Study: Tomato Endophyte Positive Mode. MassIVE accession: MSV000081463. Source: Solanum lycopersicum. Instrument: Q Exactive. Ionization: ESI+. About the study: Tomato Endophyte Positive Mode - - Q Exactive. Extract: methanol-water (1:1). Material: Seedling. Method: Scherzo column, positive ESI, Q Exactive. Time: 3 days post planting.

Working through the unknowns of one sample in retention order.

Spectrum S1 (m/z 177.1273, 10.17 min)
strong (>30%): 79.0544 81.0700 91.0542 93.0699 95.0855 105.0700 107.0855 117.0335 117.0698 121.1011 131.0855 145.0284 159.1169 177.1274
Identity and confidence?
Ion formula C12H17O+; adduct and structure open. (p = 1.00).
Peaks: m/z 177.1274 C12H17O+ precursor; m/z 159.1169 C12H15+ (H2O lost); m/z 131.0855 C10H11+ (C2H6O lost); m/z 121.1011 C9H13+ (C3H4O lost); m/z 117.0698 C9H9+ (C3H8O lost); m/z 107.0855 C8H11+ (C4H6O lost); m/z 105.0700 C8H9+ (C4H8O lost); m/z 95.0855 C7H11+ (C5H6O lost); m/z 93.0699 C7H9+ (C5H8O lost); m/z 91.0542 C7H7+ (C5H10O lost); m/z 81.0700 C6H9+ (C6H8O lost); m/z 79.0544 C6H7+ (C6H10O lost)

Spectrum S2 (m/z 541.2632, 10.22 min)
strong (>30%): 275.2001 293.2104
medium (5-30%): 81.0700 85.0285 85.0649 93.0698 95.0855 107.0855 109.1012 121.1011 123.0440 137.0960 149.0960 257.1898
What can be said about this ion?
Ion C27H41O11+, likely [M+H]+ of C27H40O11; structure open. (p = 0.80).
Peaks: m/z 293.2104 C18H29O3+; m/z 275.2001 C18H27O2+; m/z 257.1898 C18H25O+; m/z 149.0960 C10H13O+; m/z 137.0960 C9H13O+; m/z 123.0440 C7H7O2+; m/z 121.1011 C9H13+; m/z 109.1012 C8H13+; m/z 107.0855 C8H11+; m/z 95.0855 C7H11+; m/z 93.0698 C7H9+; m/z 85.0649 C5H9O+; m/z 85.0285 C4H5O2+; m/z 81.0700 C6H9+

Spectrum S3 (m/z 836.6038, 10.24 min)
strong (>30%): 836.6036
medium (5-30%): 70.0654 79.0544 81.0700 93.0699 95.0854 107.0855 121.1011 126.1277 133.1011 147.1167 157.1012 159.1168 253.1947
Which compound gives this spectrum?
By mass alone: 159.1168 C12H15+, 157.1012 C12H13+, 147.1167 C11H15+, 133.1011 C10H13+, 126.1277 C8H16N+, 121.1011 C9H13+, 107.0855 C8H11+, 95.0854 C7H11+, 93.0699 C7H9+, 81.0700 C6H9+, 79.0544 C6H7+, 70.0654 C4H8N+. Commonly read as 70.0654 (proline immonium), though other structures fit. Formula: undetermined. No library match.

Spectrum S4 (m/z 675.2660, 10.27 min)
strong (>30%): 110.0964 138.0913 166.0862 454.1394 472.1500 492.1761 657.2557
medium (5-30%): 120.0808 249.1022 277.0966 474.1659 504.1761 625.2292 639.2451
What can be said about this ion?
Ion C35H39N4O10+, likely [M+H]+ of C35H38N4O10; structure open. Likely class: Tetrapyrroles and derivatives. (p = 0.88).
Peaks: m/z 657.2557 C35H37N4O9+ (H2O lost); m/z 639.2451 C35H35N4O8+ (2 H2O lost); m/z 625.2292 C34H33N4O8+ (CH6O2 lost); m/z 504.1761 C27H26N3O7+ (C8H13NO3 lost); m/z 492.1761 C26H26N3O7+ (C9H13NO3 lost); m/z 474.1659 C26H24N3O6+; m/z 472.1500 C26H22N3O6+; m/z 454.1394 C26H20N3O5+; m/z 277.0966 C17H13N2O2+; m/z 249.1022 C16H13N2O+; m/z 166.0862 C9H12NO2+; m/z 138.0913 C8H12NO+; m/z 120.0808 C8H10N+; m/z 110.0964 C7H12N+

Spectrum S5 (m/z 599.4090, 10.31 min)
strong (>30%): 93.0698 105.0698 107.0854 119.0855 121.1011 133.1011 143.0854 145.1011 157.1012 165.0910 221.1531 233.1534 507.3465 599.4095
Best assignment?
Best ion formula, uncertain: C40H55O4+. (p = 0.79).
Peaks: m/z 599.4095 C40H55O4+ precursor; m/z 507.3465 C33H47O4+ (C7H8 lost); m/z 233.1534 C15H21O2+; m/z 221.1531 C14H21O2+; m/z 165.0910 C10H13O2+; m/z 157.1012 C12H13+; m/z 145.1011 C11H13+; m/z 143.0854 C11H11+; m/z 133.1011 C10H13+; m/z 121.1011 C9H13+; m/z 119.0855 C9H11+; m/z 107.0854 C8H11+; m/z 105.0698 C8H9+; m/z 93.0698 C7H9+

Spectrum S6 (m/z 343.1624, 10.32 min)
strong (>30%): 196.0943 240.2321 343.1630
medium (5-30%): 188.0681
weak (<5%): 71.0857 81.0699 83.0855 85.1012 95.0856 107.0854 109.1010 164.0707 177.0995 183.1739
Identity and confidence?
Ion C17H24N2NaO4+, likely [M+Na]+ of C17H24N2O4; structure open. Likely class: Carboxylic acids and derivatives. (p = 0.97).
Peaks: m/z 343.1630 C17H24N2NaO4+ precursor; m/z 196.0943 C8H15NNaO3+ (C9H9NO lost); m/z 188.0681 C9H11NNaO2+ (C8H13NO2 lost); m/z 95.0856 C7H11+
Candidates for C17H24N2O4 [M+Na]+, with the chance of each: CC(=O)NC(CC(C)C)C(=O)NC(Cc1ccccc1)C(=O)O 0.10; not listed 0.90

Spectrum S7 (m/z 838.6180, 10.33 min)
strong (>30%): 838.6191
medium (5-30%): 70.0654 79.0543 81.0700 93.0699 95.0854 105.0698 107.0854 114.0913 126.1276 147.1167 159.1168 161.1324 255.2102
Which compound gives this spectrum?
By mass alone: 161.1324 C12H17+, 159.1168 C12H15+, 147.1167 C11H15+, 126.1276 C8H16N+, 114.0913 C6H12NO+, 107.0854 C8H11+, 105.0698 C8H9+, 95.0854 C7H11+, 93.0699 C7H9+, 81.0700 C6H9+, 79.0543 C6H7+, 70.0654 C4H8N+. Commonly read as 70.0654 (proline immonium), though other structures fit. Formula: undetermined. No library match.

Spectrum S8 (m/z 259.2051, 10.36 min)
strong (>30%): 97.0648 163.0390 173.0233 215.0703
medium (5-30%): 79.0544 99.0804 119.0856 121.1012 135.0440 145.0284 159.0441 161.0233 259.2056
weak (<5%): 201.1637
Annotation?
Ion formula C18H27O+; adduct and structure open.

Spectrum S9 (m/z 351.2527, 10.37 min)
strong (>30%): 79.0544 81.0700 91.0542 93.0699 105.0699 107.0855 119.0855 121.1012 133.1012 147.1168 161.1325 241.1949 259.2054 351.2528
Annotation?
Ion C21H35O4+, likely [M+H]+ of C21H34O4; structure open. (p = 0.93).
Peaks: m/z 351.2528 C21H35O4+ precursor; m/z 259.2054 C18H27O+ (C3H8O3 lost); m/z 241.1949 C18H25+ (C3H10O4 lost); m/z 161.1325 C12H17+ (C9H18O4 lost); m/z 147.1168 C11H15+; m/z 133.1012 C10H13+; m/z 121.1012 C9H13+; m/z 119.0855 C9H11+; m/z 107.0855 C8H11+; m/z 105.0699 C8H9+; m/z 93.0699 C7H9+; m/z 91.0542 C7H7+; m/z 81.0700 C6H9+; m/z 79.0544 C6H7+

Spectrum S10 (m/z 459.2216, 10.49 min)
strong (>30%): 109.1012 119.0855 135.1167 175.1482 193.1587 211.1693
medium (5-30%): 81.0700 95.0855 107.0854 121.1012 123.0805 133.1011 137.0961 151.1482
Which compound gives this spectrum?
[M+H]+ of C22H34O10; a weak lead is CC1=CC(=O)CC(C)(C)C1CCC(C)OC1OC(COC(=O)CC(=O)O)C(O)C(O)C1O or something close to it. Likely class: Fatty Acyls. (p = 0.52).
Peaks: m/z 211.1693 C13H23O2+; m/z 193.1587 C13H21O+; m/z 175.1482 C13H19+; m/z 151.1482 C11H19+; m/z 137.0961 C9H13O+; m/z 135.1167 C10H15+; m/z 133.1011 C10H13+; m/z 123.0805 C8H11O+; m/z 121.1012 C9H13+; m/z 119.0855 C9H11+; m/z 109.1012 C8H13+; m/z 107.0854 C8H11+; m/z 95.0855 C7H11+; m/z 81.0700 C6H9+
Candidates for C22H34O10 [M+H]+, with the chance of each: CC1=CC(=O)CC(C)(C)C1CCC(C)OC1OC(COC(=O)CC(=O)O)C(O)C(O)C1O 0.39; not listed 0.61

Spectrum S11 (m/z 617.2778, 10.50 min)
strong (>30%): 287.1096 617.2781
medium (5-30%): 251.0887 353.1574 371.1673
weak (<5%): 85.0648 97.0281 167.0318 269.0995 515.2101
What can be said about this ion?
[M+Na]+ of C27H46O14; a weak lead is CC(C)CC(=O)OC1C(CO)OC(OC2(CO)OC(CO)C(O)C2O)C(OC(=O)CC(C)C)C1OC(=O)CC(C)C or something close to it. Likely class: Saccharolipids. (p = 0.50).
Peaks: m/z 617.2781 C27H46NaO14+ precursor; m/z 371.1673 C16H28NaO8+; m/z 353.1574 C16H26NaO7+; m/z 287.1096 C11H20NaO7+; m/z 269.0995 C11H18NaO6+; m/z 251.0887 C11H16NaO5+

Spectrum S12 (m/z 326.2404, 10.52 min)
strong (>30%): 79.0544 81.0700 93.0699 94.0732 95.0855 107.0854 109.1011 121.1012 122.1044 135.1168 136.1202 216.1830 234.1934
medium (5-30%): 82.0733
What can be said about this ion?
Ion formula C19H33O4+; adduct and structure open. What was isolated is the M+1 isotope of that ion.

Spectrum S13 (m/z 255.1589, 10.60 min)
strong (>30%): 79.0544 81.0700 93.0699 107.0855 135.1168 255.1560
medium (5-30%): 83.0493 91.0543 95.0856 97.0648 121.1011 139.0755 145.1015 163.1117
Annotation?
Candidate ion formulas, none certain: C14H23O4+, score 0.89. Assuming C14H23O4+: assigned ions: 163.1117 C11H15O+, 145.1015 C11H13+, 139.0755 C8H11O2+, 135.1168 C10H15+, 121.1011 C9H13+, 107.0855 C8H11+, 97.0648 C6H9O+, 95.0856 C7H11+, 93.0699 C7H9+, 91.0543 C7H7+, 83.0493 C5H7O+, 81.0700 C6H9+, 79.0544 C6H7+. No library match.

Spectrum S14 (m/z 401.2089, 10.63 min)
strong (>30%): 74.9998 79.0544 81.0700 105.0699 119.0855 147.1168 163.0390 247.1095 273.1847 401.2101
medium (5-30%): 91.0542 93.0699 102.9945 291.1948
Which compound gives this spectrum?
Best ion formula, uncertain: C22H34KO4+. Another ion of the same compound would help confirm this. (p = 0.51).
Peaks: m/z 401.2101 C22H34KO4+ precursor; m/z 291.1948 C18H27O3+ (C4H7KO lost); m/z 273.1847 C18H25O2+ (C4H9KO2 lost); m/z 247.1095 C13H20KO2+ (C9H14O2 lost); m/z 163.0390 C9H7O3+; m/z 147.1168 C11H15+; m/z 119.0855 C9H11+; m/z 105.0699 C8H9+; m/z 102.9945 C5H4K+; m/z 93.0699 C7H9+; m/z 91.0542 C7H7+; m/z 81.0700 C6H9+; m/z 79.0544 C6H7+

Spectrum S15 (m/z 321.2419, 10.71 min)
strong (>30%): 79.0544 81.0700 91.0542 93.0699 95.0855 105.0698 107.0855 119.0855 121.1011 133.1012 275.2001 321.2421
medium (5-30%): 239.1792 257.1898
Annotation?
Tentatively the lipid FA 18:4;O ethyl ester (C20H32O3, [M+H]+). (p = 0.69).
Peaks: m/z 321.2421 C20H33O3+ precursor; m/z 275.2001 C18H27O2+ (C2H6O lost); m/z 257.1898 C18H25O+ (C2H8O2 lost); m/z 239.1792 C18H23+ (C2H10O3 lost); m/z 133.1012 C10H13+ (C10H20O3 lost); m/z 121.1011 C9H13+; m/z 119.0855 C9H11+; m/z 107.0855 C8H11+; m/z 105.0698 C8H9+; m/z 95.0855 C7H11+; m/z 93.0699 C7H9+; m/z 91.0542 C7H7+; m/z 81.0700 C6H9+; m/z 79.0544 C6H7+

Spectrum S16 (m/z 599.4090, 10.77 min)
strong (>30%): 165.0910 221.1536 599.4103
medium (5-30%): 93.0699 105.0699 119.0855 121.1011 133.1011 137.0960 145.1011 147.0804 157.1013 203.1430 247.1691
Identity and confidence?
Best ion formula, uncertain: C40H55O4+. (p = 0.81).
Peaks: m/z 599.4103 C40H55O4+ precursor; m/z 247.1691 C16H23O2+; m/z 221.1536 C14H21O2+; m/z 203.1430 C14H19O+; m/z 165.0910 C10H13O2+; m/z 157.1013 C12H13+; m/z 147.0804 C10H11O+; m/z 145.1011 C11H13+; m/z 137.0960 C9H13O+; m/z 133.1011 C10H13+; m/z 121.1011 C9H13+; m/z 119.0855 C9H11+; m/z 105.0699 C8H9+; m/z 93.0699 C7H9+

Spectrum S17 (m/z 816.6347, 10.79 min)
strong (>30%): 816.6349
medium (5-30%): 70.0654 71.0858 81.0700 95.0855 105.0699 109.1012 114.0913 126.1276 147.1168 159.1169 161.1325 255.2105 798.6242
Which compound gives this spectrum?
Best ion formula, uncertain: C49H86NO8+. (p = 0.69).
Peaks: m/z 816.6349 C49H86NO8+ precursor; m/z 798.6242 C49H84NO7+ (H2O lost); m/z 255.2105 C19H27+; m/z 161.1325 C12H17+; m/z 159.1169 C12H15+; m/z 147.1168 C11H15+; m/z 126.1276 C8H16N+; m/z 114.0913 C6H12NO+; m/z 109.1012 C8H13+; m/z 105.0699 C8H9+; m/z 95.0855 C7H11+; m/z 81.0700 C6H9+; m/z 71.0858 C5H11+; m/z 70.0654 C4H8N+

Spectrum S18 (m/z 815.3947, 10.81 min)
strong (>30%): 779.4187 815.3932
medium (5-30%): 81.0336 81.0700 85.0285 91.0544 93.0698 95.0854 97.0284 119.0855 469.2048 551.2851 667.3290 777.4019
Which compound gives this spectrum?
Losses from the precursor: HCl to 779.4187. By mass alone: 119.0855 C9H11+, 97.0284 C5H5O2+, 95.0854 C7H11+, 93.0698 C7H9+, 91.0544 C7H7+, 85.0285 C4H5O2+, 81.0700 C6H9+, 81.0336 C5H5O+. Commonly read as 91.0544 (benzyl or tropylium), though other structures fit. Formula: undetermined. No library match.

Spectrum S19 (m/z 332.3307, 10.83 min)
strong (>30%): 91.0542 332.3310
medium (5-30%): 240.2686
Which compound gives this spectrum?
[M]+ of C23H42N: Benzyl-dimethyl-tetradecylammonium, CCCCCCCCCCCCCC[N+](C)(C)Cc1ccccc1, or an isomer much like it. Likely class: Benzene and substituted derivatives. (p = 0.97).
Peaks: m/z 332.3310 C23H42N+ precursor; m/z 240.2686 C16H34N+ (C7H8 lost); m/z 91.0542 C7H7+
Candidates for C23H42N [M]+, with the chance of each: Benzyl-dimethyl-tetradecylammonium, CCCCCCCCCCCCCC[N+](C)(C)Cc1ccccc1 0.97; not listed 0.03

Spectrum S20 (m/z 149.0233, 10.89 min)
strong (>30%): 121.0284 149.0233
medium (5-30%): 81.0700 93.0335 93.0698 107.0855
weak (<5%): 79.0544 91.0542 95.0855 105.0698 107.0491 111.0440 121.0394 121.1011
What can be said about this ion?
Ion formula C8H5O3+; adduct and structure open.

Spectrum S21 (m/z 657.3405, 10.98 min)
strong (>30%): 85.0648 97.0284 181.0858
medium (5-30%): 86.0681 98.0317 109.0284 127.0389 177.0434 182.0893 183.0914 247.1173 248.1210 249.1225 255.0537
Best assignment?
By mass alone: 127.0389 C6H7O3+, 109.0284 C6H5O2+, 97.0284 C5H5O2+, 85.0648 C5H9O+. Formula: undetermined. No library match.

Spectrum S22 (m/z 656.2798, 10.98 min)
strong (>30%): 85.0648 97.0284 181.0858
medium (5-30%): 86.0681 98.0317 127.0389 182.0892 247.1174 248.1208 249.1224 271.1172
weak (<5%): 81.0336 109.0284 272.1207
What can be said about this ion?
By mass alone: 127.0389 C6H7O3+, 97.0284 C5H5O2+, 85.0648 C5H9O+. Formula: undetermined. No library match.

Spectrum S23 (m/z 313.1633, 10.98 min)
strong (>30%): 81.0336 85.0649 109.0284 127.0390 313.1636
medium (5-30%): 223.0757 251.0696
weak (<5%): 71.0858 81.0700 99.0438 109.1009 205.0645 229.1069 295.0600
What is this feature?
Best ion formula, uncertain: C16H25O6+. (p = 0.74).
Peaks: m/z 313.1636 C16H25O6+ precursor; m/z 127.0390 C6H7O3+ (C10H18O3 lost); m/z 109.0284 C6H5O2+; m/z 99.0438 C5H7O2+; m/z 85.0649 C5H9O+; m/z 81.0336 C5H5O+

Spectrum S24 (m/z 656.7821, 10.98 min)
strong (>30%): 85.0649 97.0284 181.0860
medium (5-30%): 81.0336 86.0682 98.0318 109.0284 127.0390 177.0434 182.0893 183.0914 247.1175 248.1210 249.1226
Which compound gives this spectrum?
By mass alone: 127.0390 C6H7O3+, 109.0284 C6H5O2+, 97.0284 C5H5O2+, 85.0649 C5H9O+, 81.0336 C5H5O+. Formula: undetermined. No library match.

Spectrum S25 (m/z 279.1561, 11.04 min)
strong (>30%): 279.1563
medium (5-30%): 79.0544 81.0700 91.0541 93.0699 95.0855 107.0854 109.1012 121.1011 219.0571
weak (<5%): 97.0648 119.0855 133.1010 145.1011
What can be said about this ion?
Ion C14H24NaO4+, likely [M+Na]+ of C14H24O4; structure open. (p = 0.90).
Peaks: m/z 279.1563 C14H24NaO4+ precursor; m/z 145.1011 C11H13+ (C3H11NaO4 lost); m/z 133.1010 C10H13+ (C4H11NaO4 lost); m/z 121.1011 C9H13+ (C5H11NaO4 lost); m/z 119.0855 C9H11+ (C5H13NaO4 lost); m/z 109.1012 C8H13+ (C6H11NaO4 lost); m/z 107.0854 C8H11+ (C6H13NaO4 lost); m/z 97.0648 C6H9O+ (C8H15NaO3 lost); m/z 95.0855 C7H11+ (C7H13NaO4 lost); m/z 93.0699 C7H9+ (C7H15NaO4 lost); m/z 91.0541 C7H7+ (C7H17NaO4 lost); m/z 81.0700 C6H9+ (C8H15NaO4 lost); m/z 79.0544 C6H7+

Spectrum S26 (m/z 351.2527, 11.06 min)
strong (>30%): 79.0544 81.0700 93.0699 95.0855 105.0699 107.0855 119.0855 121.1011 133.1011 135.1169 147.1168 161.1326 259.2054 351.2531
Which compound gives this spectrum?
Ion C21H35O4+, likely [M+H]+ of C21H34O4; structure open. (p = 0.92).
Peaks: m/z 351.2531 C21H35O4+ precursor; m/z 259.2054 C18H27O+ (C3H8O3 lost); m/z 161.1326 C12H17+ (C9H18O4 lost); m/z 147.1168 C11H15+; m/z 135.1169 C10H15+; m/z 133.1011 C10H13+; m/z 121.1011 C9H13+; m/z 119.0855 C9H11+; m/z 107.0855 C8H11+; m/z 105.0699 C8H9+; m/z 95.0855 C7H11+; m/z 93.0699 C7H9+; m/z 81.0700 C6H9+; m/z 79.0544 C6H7+

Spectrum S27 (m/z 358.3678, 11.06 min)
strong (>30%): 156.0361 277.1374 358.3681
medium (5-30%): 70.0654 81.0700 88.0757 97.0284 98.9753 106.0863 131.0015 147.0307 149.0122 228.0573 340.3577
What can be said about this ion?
Best ion formula, uncertain: C22H48NO2+.

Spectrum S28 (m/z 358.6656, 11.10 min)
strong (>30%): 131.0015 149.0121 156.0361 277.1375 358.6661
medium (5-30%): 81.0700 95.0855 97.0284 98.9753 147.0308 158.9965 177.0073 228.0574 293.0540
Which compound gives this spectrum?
By mass alone: 97.0284 C5H5O2+, 95.0855 C7H11+, 81.0700 C6H9+. Formula: undetermined. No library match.

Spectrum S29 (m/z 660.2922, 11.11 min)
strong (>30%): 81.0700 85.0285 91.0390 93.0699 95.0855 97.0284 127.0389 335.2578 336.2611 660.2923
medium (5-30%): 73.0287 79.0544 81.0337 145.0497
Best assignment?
Best ion formula, uncertain: C29H48NaO15+. What was isolated is the M+1 isotope of that ion. (p = 0.66)
